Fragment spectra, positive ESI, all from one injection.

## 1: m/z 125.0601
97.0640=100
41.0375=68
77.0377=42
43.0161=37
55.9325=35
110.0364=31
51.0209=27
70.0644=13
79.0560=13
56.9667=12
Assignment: Losses from the precursor: CO to 97.0640. By mass alone: 77.0377 C6H5+, 41.0375 C3H5+. No confident formula. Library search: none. It comes off at 1.6 min.

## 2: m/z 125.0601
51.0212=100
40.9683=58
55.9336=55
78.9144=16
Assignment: Ion formula C7H9O2+; adduct and structure open. This scan alone may not settle the call. Much of the strong signal is not assigned to this ion. It comes off at 1.6 min.

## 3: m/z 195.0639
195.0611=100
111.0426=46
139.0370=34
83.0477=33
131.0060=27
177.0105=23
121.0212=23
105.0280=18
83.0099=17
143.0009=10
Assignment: Tentative composition C8H12NaO4+. It comes off at 1.6 min.

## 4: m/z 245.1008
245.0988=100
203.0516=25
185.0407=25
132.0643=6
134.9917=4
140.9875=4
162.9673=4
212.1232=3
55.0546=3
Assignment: [M+Na]+ of C9H18O6; a weak lead is 2-(hydroxymethyl)-6-propan-2-yloxyoxane-3,4,5-triol, CC(C)OC1OC(CO)C(O)C(O)C1O or something close to it. Estimated probability 0.57. It comes off at 1.7 min.
Fragment ions: 245.0988 C9H18NaO6+ (precursor); 203.0516 C6H12NaO6+ (loss of C3H6); 185.0407 C6H10NaO5+ (loss of C3H8O); 55.0546 C4H7+

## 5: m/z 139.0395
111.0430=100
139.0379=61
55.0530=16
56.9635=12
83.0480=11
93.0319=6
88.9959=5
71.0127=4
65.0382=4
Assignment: Ion C7H7O3+, likely [M+H]+ of C7H6O3; structure open. Estimated probability 0.72. It comes off at 1.7 min.
Chance of each structure for C7H6O3 [M+H]+: 6-methyl-4-oxopyran-2-carbaldehyde, Cc1cc(=O)cc(C=O)o1: 15%; 3-methyl-4-oxopyran-2-carbaldehyde, Cc1c(C=O)occc1=O: 11%; 5-methyl-4-oxopyran-2-carbaldehyde, Cc1coc(C=O)cc1=O: 8%; something else: 66%
Fragment ions: 139.0379 C7H7O3+ (precursor); 111.0430 C6H7O2+ (loss of CO); 93.0319 C6H5O+ (loss of CH2O2); 83.0480 C5H7O+ (loss of C2O2); 71.0127 C3H3O2+ (loss of C4H4O); 55.0530 C4H7+ (loss of C3O3)

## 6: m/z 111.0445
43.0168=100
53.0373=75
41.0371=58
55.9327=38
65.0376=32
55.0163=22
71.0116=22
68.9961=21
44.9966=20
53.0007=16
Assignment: Ion C6H7O2+, likely [M+H]+ of C6H6O2; structure open. This scan alone may not settle the call. Estimated probability 0.82. It comes off at 1.7 min.
Chance of each structure for C6H6O2 [M+H]+: 2-Acetylfuran, CC(=O)c1ccco1: 12%; Hydroquinone, Oc1ccc(O)cc1: 4%; something else: 84%
Fragment ions: 71.0116 C3H3O2+ (loss of C3H4); 68.9961 C3HO2+ (loss of C3H6); 65.0376 C5H5+ (loss of CH2O2); 53.0373 C4H5+ (loss of C2H2O2); 44.9966 CHO2+ (loss of C5H6); 43.0168 C2H3O+ (loss of C4H4O)

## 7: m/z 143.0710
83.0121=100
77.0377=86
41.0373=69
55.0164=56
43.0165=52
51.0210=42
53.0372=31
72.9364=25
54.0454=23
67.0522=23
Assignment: Ion C7H11O3+, likely [M+H]+ of C7H10O3; structure open. This scan alone may not settle the call. Estimated probability 0.91. It comes off at 1.7 min.
Fragment ions: 83.0121 C4H3O2+ (loss of C3H8O); 77.0377 C6H5+ (loss of CH6O3); 53.0372 C4H5+ (loss of C3H6O3); 41.0373 C3H5+

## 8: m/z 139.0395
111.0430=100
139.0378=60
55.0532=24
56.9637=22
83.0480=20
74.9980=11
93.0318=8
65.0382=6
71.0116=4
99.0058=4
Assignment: Ion C7H7O3+, likely [M+H]+ of C7H6O3; structure open. Estimated probability 0.72. It comes off at 1.7 min.
Chance of each structure for C7H6O3 [M+H]+: 6-methyl-4-oxopyran-2-carbaldehyde, Cc1cc(=O)cc(C=O)o1: 15%; 3-methyl-4-oxopyran-2-carbaldehyde, Cc1c(C=O)occc1=O: 11%; 5-methyl-4-oxopyran-2-carbaldehyde, Cc1coc(C=O)cc1=O: 8%; something else: 66%
Fragment ions: 139.0378 C7H7O3+ (precursor); 111.0430 C6H7O2+ (loss of CO); 83.0480 C5H7O+ (loss of C2O2); 65.0382 C5H5+ (loss of C2H2O3); 55.0532 C4H7+ (loss of C3O3)

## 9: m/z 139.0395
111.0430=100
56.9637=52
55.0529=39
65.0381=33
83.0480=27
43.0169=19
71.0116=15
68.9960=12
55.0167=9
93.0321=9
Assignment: Ion C7H7O3+, likely [M+H]+ of C7H6O3; structure open. Estimated probability 0.73. It comes off at 1.7 min.
Chance of each structure for C7H6O3 [M+H]+: 6-methyl-4-oxopyran-2-carbaldehyde, Cc1cc(=O)cc(C=O)o1: 15%; 3-methyl-4-oxopyran-2-carbaldehyde, Cc1c(C=O)occc1=O: 11%; 5-methyl-4-oxopyran-2-carbaldehyde, Cc1coc(C=O)cc1=O: 8%; something else: 66%
Fragment ions: 111.0430 C6H7O2+ (loss of CO); 93.0321 C6H5O+ (loss of CH2O2); 83.0480 C5H7O+ (loss of C2O2); 71.0116 C3H3O2+ (loss of C4H4O); 68.9960 C3HO2+ (loss of C4H6O); 65.0381 C5H5+ (loss of C2H2O3); 55.0167 C3H3O+ (loss of C4H4O2); 43.0169 C2H3O+ (loss of C5H4O2)

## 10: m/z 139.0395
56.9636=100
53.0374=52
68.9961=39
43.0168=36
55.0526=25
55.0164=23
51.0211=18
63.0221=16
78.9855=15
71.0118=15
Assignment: Ion formula C7H7O3+; adduct and structure open. It comes off at 1.7 min.

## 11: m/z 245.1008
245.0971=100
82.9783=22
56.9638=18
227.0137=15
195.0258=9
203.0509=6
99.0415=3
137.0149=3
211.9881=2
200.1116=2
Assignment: Losses from the precursor: C3H6 to 203.0509, C6H10O4 to 99.0415. No confident formula. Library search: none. It comes off at 1.7 min.

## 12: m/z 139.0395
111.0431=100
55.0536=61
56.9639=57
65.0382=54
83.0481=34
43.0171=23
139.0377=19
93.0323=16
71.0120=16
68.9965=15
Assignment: Ion C7H7O3+, likely [M+H]+ of C7H6O3; structure open. Estimated probability 0.72. It comes off at 1.7 min.
Chance of each structure for C7H6O3 [M+H]+: 6-methyl-4-oxopyran-2-carbaldehyde, Cc1cc(=O)cc(C=O)o1: 15%; 3-methyl-4-oxopyran-2-carbaldehyde, Cc1c(C=O)occc1=O: 11%; 5-methyl-4-oxopyran-2-carbaldehyde, Cc1coc(C=O)cc1=O: 8%; something else: 66%
Fragment ions: 139.0377 C7H7O3+ (precursor); 111.0431 C6H7O2+ (loss of CO); 93.0323 C6H5O+ (loss of CH2O2); 83.0481 C5H7O+ (loss of C2O2); 71.0120 C3H3O2+ (loss of C4H4O); 68.9965 C3HO2+ (loss of C4H6O); 65.0382 C5H5+ (loss of C2H2O3); 55.0536 C4H7+ (loss of C3O3); 43.0171 C2H3O+ (loss of C5H4O2)

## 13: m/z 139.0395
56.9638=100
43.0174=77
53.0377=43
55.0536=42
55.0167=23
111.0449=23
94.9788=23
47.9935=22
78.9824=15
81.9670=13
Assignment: Ion formula C7H7O3+; adduct and structure open. Estimated probability 0.97. It comes off at 1.7 min.
Chance of each structure for C7H6O3 [M+H]+: 6-methyl-4-oxopyran-2-carbaldehyde, Cc1cc(=O)cc(C=O)o1: 12%; Cc1occc(=O)c1C=O (in silico): 8%; 3-methyl-4-oxopyran-2-carbaldehyde, Cc1c(C=O)occc1=O: 6%; something else: 74%
Fragment ions: 55.0536 C4H7+ (loss of C3O3); 55.0167 C3H3O+ (loss of C4H4O2); 53.0377 C4H5+ (loss of C3H2O3); 43.0174 C2H3O+ (loss of C5H4O2)

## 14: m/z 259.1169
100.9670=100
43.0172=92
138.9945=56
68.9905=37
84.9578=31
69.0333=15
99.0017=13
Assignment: By mass alone: 69.0333 C4H5O+, 43.0172 C2H3O+. No confident formula. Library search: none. It comes off at 1.8 min.

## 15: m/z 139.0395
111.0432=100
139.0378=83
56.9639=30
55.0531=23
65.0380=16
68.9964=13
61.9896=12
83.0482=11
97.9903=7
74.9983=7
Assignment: Ion C7H7O3+, likely [M+H]+ of C7H6O3; structure open. Estimated probability 0.71. It comes off at 1.8 min.
Chance of each structure for C7H6O3 [M+H]+: 6-methyl-4-oxopyran-2-carbaldehyde, Cc1cc(=O)cc(C=O)o1: 15%; 3-methyl-4-oxopyran-2-carbaldehyde, Cc1c(C=O)occc1=O: 11%; 5-methyl-4-oxopyran-2-carbaldehyde, Cc1coc(C=O)cc1=O: 8%; something else: 66%
Fragment ions: 139.0378 C7H7O3+ (precursor); 111.0432 C6H7O2+ (loss of CO); 83.0482 C5H7O+ (loss of C2O2); 68.9964 C3HO2+ (loss of C4H6O); 65.0380 C5H5+ (loss of C2H2O3); 55.0531 C4H7+ (loss of C3O3)

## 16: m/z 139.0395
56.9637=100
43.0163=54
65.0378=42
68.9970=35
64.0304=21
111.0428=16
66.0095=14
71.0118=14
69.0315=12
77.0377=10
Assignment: Ion C7H7O3+, likely [M+H]+ of C7H6O3; structure open. Much of the strong signal is not assigned to this ion. It comes off at 1.8 min.

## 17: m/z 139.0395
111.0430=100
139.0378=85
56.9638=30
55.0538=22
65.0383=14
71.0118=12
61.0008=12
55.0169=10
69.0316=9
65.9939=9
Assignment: Ion C7H7O3+, likely [M+H]+ of C7H6O3; structure open. This scan alone may not settle the call. Estimated probability 0.76. It comes off at 1.8 min.
Chance of each structure for C7H6O3 [M+H]+: O=c1ccc(O)ccc1O (in silico): 7%; O=c1ccc(O)cc(O)c1 (in silico): 6%; something else: 87%
Fragment ions: 139.0378 C7H7O3+ (precursor); 111.0430 C6H7O2+ (loss of CO); 71.0118 C3H3O2+ (loss of C4H4O); 65.0383 C5H5+ (loss of C2H2O3); 55.0538 C4H7+ (loss of C3O3); 55.0169 C3H3O+ (loss of C4H4O2)

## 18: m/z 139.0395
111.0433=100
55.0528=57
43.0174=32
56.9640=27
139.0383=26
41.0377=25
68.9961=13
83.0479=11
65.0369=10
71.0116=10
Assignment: Ion C7H7O3+, likely [M+H]+ of C7H6O3; structure open. Estimated probability 0.71. It comes off at 1.8 min.
Chance of each structure for C7H6O3 [M+H]+: 6-methyl-4-oxopyran-2-carbaldehyde, Cc1cc(=O)cc(C=O)o1: 15%; 3-methyl-4-oxopyran-2-carbaldehyde, Cc1c(C=O)occc1=O: 11%; 5-methyl-4-oxopyran-2-carbaldehyde, Cc1coc(C=O)cc1=O: 8%; something else: 66%
Fragment ions: 139.0383 C7H7O3+ (precursor); 111.0433 C6H7O2+ (loss of CO); 83.0479 C5H7O+ (loss of C2O2); 71.0116 C3H3O2+ (loss of C4H4O); 68.9961 C3HO2+ (loss of C4H6O); 43.0174 C2H3O+ (loss of C5H4O2); 41.0377 C3H5+ (loss of C4H2O3)

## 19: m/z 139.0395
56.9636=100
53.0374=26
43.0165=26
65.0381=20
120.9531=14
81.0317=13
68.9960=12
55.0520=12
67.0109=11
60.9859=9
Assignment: Ion formula C7H7O3+; adduct and structure open. This scan alone may not settle the call. Much of the strong signal is not assigned to this ion. It comes off at 1.8 min.

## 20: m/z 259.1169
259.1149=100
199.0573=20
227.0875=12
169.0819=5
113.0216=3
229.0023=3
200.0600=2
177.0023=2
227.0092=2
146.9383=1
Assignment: Losses from the precursor: CH4O to 227.0875. Formula candidates: C16H19OS+ (36% of fragment height). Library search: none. It comes off at 1.8 min.

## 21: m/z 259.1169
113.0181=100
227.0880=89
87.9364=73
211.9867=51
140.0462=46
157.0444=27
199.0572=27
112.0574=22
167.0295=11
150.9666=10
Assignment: Losses from the precursor: CH4O to 227.0880. No confident formula. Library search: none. It comes off at 1.8 min.

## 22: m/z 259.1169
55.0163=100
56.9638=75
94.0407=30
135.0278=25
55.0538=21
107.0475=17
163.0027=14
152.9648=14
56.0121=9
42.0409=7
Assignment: By mass alone: 56.0121 C2H2NO+, 55.0538 C4H7+. No confident formula. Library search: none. It comes off at 1.8 min.

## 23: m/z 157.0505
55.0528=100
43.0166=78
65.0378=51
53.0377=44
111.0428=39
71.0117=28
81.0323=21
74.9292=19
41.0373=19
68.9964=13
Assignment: Ion C7H9O4+, likely [M+H]+ of C7H8O4; structure open. This scan alone may not settle the call. Estimated probability 0.93. It comes off at 1.8 min.
Chance of each structure for C7H8O4 [M+H]+: 2,5-bis(hydroxymethyl)pyran-4-one, O=c1cc(CO)occ1CO: 7%; 3-hydroxy-2-(hydroxymethyl)-6-methylpyran-4-one, Cc1cc(=O)c(O)c(CO)o1: 4%; 3-hydroxy-6-(hydroxymethyl)-2-methylpyran-4-one, Cc1oc(CO)cc(=O)c1O: 3%; something else: 86%
Fragment ions: 111.0428 C6H7O2+ (loss of CH2O2); 81.0323 C5H5O+ (loss of C2H4O3); 71.0117 C3H3O2+ (loss of C4H6O2); 68.9964 C3HO2+ (loss of C4H8O2); 65.0378 C5H5+ (loss of C2H4O4); 53.0377 C4H5+; 43.0166 C2H3O+

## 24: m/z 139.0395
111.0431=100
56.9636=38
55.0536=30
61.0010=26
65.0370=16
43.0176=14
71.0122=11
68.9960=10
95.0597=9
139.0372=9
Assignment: Ion C7H7O3+, likely [M+H]+ of C7H6O3; structure open. Estimated probability 0.71. It comes off at 1.8 min.
Chance of each structure for C7H6O3 [M+H]+: 6-methyl-4-oxopyran-2-carbaldehyde, Cc1cc(=O)cc(C=O)o1: 15%; 3-methyl-4-oxopyran-2-carbaldehyde, Cc1c(C=O)occc1=O: 11%; 5-methyl-4-oxopyran-2-carbaldehyde, Cc1coc(C=O)cc1=O: 8%; something else: 66%
Fragment ions: 139.0372 C7H7O3+ (precursor); 111.0431 C6H7O2+ (loss of CO); 71.0122 C3H3O2+ (loss of C4H4O); 68.9960 C3HO2+ (loss of C4H6O); 55.0536 C4H7+ (loss of C3O3); 43.0176 C2H3O+ (loss of C5H4O2)

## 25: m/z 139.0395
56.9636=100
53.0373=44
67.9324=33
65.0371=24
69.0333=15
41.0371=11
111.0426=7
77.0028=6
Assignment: Tentative composition C7H7O3+. Much of the strong signal is not assigned to this ion. It comes off at 1.8 min.

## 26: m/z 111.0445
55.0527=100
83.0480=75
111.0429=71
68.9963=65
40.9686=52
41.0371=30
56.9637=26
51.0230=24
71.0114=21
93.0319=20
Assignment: Ion formula C6H7O2+; adduct and structure open. It comes off at 1.8 min.

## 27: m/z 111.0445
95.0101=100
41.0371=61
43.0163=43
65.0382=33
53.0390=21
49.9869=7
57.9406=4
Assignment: Ion C6H7O2+, likely [M+H]+ of C6H6O2; structure open. Much of the strong signal is not assigned to this ion. It comes off at 1.8 min.

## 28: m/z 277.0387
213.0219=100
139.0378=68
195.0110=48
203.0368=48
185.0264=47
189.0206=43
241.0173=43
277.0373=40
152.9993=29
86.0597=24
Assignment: Tentative composition C10H13O7S+. Estimated probability 0.51. It comes off at 1.8 min.
Fragment ions: 277.0373 C10H13O7S+ (precursor); 203.0368 C8H11O4S+ (loss of C2H2O3); 189.0206 C7H9O4S+ (loss of C3H4O3); 185.0264 C8H9O3S+ (loss of C2H4O4); 152.9993 C7H5O2S+; 139.0378 C7H7O3+

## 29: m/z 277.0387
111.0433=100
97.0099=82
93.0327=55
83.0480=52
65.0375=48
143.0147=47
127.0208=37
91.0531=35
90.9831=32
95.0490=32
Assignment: Ion C10H13O7S+, likely [M+H]+ of C10H12O7S; structure open. This scan alone may not settle the call. Estimated probability 0.79. It comes off at 1.8 min.
Fragment ions: 143.0147 C6H7O2S+; 127.0208 C6H7OS+; 111.0433 C6H7O2+; 97.0099 C5H5S+; 95.0490 C6H7O+; 93.0327 C6H5O+; 91.0531 C7H7+; 83.0480 C5H7O+; 65.0375 C5H5+

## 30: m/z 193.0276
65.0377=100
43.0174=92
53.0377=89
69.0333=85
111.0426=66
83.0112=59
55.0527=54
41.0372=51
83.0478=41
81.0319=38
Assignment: Tentative composition C7H10ClO4+. This scan alone may not settle the call. Estimated probability 0.81. It comes off at 1.8 min.
Fragment ions: 111.0426 C6H7O2+ (loss of CH3ClO2); 83.0478 C5H7O+; 83.0112 C4H3O2+; 69.0333 C4H5O+; 65.0377 C5H5+; 53.0377 C4H5+; 43.0174 C2H3O+

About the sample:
Organism or sample type: Aspergillus parvulus
Acquired on: 6545 Q-TOF LC/MS
Setting: agar plate screening
Medium: malt extract autolysate agar
Strain: IBT 22039
Title: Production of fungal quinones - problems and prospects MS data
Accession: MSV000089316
